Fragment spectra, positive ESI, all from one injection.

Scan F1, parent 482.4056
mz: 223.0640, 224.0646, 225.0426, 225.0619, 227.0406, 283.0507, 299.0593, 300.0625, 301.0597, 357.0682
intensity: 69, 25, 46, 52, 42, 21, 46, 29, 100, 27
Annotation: No confident match or formula. Retention time: 10.7 min.

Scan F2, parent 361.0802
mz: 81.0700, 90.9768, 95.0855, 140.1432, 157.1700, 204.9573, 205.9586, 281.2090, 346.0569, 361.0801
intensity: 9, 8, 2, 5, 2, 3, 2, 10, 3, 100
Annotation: Low-mass fragments fit 157.1700 C9H21N2+, 140.1432 C9H18N+, 95.0855 C7H11+, 81.0700 C6H9+. Retention time: 13.0 min.

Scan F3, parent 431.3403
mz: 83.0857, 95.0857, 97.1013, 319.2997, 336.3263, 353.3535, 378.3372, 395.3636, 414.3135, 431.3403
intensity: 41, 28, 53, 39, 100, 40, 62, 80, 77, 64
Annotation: Neutral losses: NH3 to 414.3135, HCl to 395.3636. Low-mass fragments fit 97.1013 C7H13+, 95.0857 C7H11+, 83.0857 C6H11+. Candidate ion formulas, none certain: C24H48ClN2O2+ (93% of fragment height). Retention time: 12.2 min.

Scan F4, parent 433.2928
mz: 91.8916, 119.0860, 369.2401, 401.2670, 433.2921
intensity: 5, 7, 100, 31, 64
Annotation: Likely formula C24H42O5 ([M+Na]+, ion C24H42NaO5+). Another ion of the same compound would help confirm this. Estimated probability 0.83. Retention time: 10.8 min.
Peak formulas, by exact mass: 433.2921 = C24H42NaO5+ (precursor); 401.2670 = C23H38NaO4+ (CH4O lost); 119.0860 = C9H11+

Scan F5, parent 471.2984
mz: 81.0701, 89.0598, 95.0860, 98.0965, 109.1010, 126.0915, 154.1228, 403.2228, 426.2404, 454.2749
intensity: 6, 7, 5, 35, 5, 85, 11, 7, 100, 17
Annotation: Neutral losses: C2H7N to 426.2404. Low-mass fragments fit 154.1228 C9H16NO+, 126.0915 C7H12NO+, 109.1010 C8H13+, 98.0965 C6H12N+, 95.0860 C7H11+, 89.0598 C4H9O2+, 81.0701 C6H9+. Candidate ion formulas, none certain: C29H40N2NaO2+ (70% of fragment height). Retention time: 10.6 min.

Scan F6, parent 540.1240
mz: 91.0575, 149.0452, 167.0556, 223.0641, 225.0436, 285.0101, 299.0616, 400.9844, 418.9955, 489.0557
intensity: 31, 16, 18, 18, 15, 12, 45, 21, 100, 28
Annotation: Reads as siloxane background ion. Estimated probability 0.95. Retention time: 11.0 min.

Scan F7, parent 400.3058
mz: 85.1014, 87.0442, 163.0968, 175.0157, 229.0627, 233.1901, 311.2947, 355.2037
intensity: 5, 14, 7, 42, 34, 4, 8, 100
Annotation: Ion formula C22H42NO5+; adduct and structure open. This scan alone may not settle the call. Some main peaks are unassigned, so the spectrum may be mixed. Retention time: 10.6 min.

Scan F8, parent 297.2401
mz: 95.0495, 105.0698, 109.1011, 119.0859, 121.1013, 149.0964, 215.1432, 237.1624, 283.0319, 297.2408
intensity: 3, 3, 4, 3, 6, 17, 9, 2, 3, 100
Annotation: Ion formula C16H34NaO3+; adduct and structure open. Another ion of the same compound would help confirm this. Retention time: 10.8 min.

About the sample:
Source given for the study: Ocean Environmental Samples
Acquired on: Q Exactive
Method: Q Exactive
Project: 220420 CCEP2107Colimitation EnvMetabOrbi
